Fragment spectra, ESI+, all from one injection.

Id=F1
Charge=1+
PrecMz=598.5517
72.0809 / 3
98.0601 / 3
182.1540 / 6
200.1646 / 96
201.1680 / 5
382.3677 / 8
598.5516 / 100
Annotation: Best ion formula, uncertain: C35H72N3O4+. Confidence 0.50. Eluted at 8.1 min.
Assigned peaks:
598.5516 = C35H72N3O4+ (precursor)
382.3677 = C24H48NO2+
200.1646 = C11H22NO2+
182.1540 = C11H20NO+

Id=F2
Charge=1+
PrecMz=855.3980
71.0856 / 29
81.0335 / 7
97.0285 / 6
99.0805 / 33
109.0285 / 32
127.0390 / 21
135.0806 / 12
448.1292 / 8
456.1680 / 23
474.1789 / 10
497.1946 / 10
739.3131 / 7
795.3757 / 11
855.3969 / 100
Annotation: Neutral losses: C2H4O2 to 795.3757. Low-mass fragments fit 135.0806 C9H11O+, 127.0390 C6H7O3+, 109.0285 C6H5O2+, 99.0805 C6H11O+, 97.0285 C5H5O2+, 81.0335 C5H5O+, 71.0856 C5H11+. Eluted at 8.2 min.

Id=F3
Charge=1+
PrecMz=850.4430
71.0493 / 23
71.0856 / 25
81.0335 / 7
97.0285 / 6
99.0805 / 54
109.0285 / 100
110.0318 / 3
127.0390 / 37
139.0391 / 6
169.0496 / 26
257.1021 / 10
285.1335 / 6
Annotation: Best ion formula, uncertain: C40H68NO18+. Confidence 0.58. Eluted at 8.2 min.
Assigned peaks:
285.1335 = C14H21O6+
257.1021 = C12H17O6+
169.0496 = C8H9O4+
139.0391 = C7H7O3+
127.0390 = C6H7O3+
109.0285 = C6H5O2+
99.0805 = C6H11O+
97.0285 = C5H5O2+
81.0335 = C5H5O+
71.0856 = C5H11+
71.0493 = C4H7O+

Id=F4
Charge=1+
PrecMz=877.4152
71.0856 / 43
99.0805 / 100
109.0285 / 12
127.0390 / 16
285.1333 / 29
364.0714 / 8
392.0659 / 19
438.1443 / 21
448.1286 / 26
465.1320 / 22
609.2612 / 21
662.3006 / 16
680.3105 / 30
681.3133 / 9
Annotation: Low-mass fragments fit 127.0390 C6H7O3+, 109.0285 C6H5O2+, 99.0805 C6H11O+, 71.0856 C5H11+. Eluted at 8.2 min.

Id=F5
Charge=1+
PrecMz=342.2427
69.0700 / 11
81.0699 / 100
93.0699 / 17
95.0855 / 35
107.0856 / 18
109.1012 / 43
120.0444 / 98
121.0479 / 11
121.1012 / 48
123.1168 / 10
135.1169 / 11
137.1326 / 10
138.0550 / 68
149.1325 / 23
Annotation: Tentatively CC(C)=CCCC(C)=CCCC(C)=CCOC(=O)c1ccccc1N or a related isomer (C22H31NO2, [M+H]+). Confidence 0.51. Eluted at 8.2 min.
Assigned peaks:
149.1325 = C11H17+
138.0550 = C7H8NO2+
137.1326 = C10H17+
135.1169 = C10H15+
123.1168 = C9H15+
121.1012 = C9H13+
120.0444 = C7H6NO+
109.1012 = C8H13+
107.0856 = C8H11+
95.0855 = C7H11+
93.0699 = C7H9+
81.0699 = C6H9+
69.0700 = C5H9+
Structure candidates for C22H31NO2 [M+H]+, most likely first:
CC(C)=CCCC(C)=CCCC(C)=CCOC(=O)c1ccccc1N (0.37)
CC(C)=CCCC(C)=CCCC(C)=CCNc1ccccc1C(=O)O (0.06)
CC(C)=CCCC(C)=CCCC(C)=CCNc1ccc(C(=O)O)cc1 (0.04)
something else (0.53)

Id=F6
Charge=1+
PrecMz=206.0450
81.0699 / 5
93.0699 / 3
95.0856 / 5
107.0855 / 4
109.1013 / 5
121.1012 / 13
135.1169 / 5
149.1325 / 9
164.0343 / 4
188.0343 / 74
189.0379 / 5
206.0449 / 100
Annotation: Best ion formula, uncertain: C10H8NO4+. Confidence 0.80. Eluted at 8.2 min.
Assigned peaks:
206.0449 = C10H8NO4+ (precursor)
188.0343 = C10H6NO3+
164.0343 = C8H6NO3+

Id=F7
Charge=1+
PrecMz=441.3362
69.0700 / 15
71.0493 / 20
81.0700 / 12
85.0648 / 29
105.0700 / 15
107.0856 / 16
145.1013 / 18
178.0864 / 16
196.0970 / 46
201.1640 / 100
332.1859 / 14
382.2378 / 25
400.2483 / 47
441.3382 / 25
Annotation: The ion is C29H45O3+. This scan alone may not settle the call. Confidence 0.91. Eluted at 8.2 min.
Assigned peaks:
441.3382 = C29H45O3+ (precursor)
201.1640 = C15H21+
145.1013 = C11H13+
107.0856 = C8H11+
105.0700 = C8H9+
85.0648 = C5H9O+
81.0700 = C6H9+
71.0493 = C4H7O+
69.0700 = C5H9+

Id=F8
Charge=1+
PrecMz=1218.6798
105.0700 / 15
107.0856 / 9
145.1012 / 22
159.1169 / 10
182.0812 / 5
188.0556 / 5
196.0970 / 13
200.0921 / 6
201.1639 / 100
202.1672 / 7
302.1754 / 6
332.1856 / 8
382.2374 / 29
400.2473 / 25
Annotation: Low-mass fragments fit 159.1169 C12H15+, 145.1012 C11H13+, 107.0856 C8H11+, 105.0700 C8H9+. Eluted at 8.3 min.

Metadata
Source: Alternaria
MS platform: Q Exactive
Sample metadata: time: 3 weeks; material: fungal culture extract; method: C18 reverse phase, positive ESI, Q Exactive; extract: ethyl acetate
Dataset: Chemical and Genetic Fungal Diversity
